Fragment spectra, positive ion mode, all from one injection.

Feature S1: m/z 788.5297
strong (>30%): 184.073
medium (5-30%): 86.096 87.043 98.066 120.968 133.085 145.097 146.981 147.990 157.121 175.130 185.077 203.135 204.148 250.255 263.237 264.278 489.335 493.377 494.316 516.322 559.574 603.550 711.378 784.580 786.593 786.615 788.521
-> Small ions: 87.043 C4H7O2+, 86.096 C5H12N+. No confident formula. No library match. Eluted at 10.8 min.

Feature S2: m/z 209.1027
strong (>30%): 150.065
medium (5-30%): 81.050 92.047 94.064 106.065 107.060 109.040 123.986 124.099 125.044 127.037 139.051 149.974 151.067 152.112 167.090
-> Tentative formulas, best first: C9H13N4O2+ 0.69. Assuming C9H13N4O2+: fragments: 150.065 C7H8N3O+, 139.051 C6H7N2O2+, 109.040 C5H5N2O+, 107.060 C6H7N2+, 106.065 C7H8N+, 94.064 C6H8N+. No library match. Eluted at 11.2 min.

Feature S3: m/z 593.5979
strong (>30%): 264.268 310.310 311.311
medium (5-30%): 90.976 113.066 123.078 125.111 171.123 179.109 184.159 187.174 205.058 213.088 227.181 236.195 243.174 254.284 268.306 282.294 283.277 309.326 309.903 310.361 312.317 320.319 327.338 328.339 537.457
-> Tentative composition C38H77N2O2+. Eluted at 11.5 min.

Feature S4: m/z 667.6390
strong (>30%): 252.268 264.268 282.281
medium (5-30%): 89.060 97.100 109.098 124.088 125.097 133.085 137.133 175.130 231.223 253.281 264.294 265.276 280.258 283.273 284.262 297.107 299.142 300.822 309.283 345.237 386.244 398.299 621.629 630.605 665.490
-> Tentative composition C42H84NO4+. The selected precursor is its M+1 isotope peak. Eluted at 9.3 min.

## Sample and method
Study organism: Homo sapiens
Acquired on: maXis
Preparation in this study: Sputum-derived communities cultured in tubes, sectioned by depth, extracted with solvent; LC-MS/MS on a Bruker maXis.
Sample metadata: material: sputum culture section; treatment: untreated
Project: 3D WinCF Tubes
Accession: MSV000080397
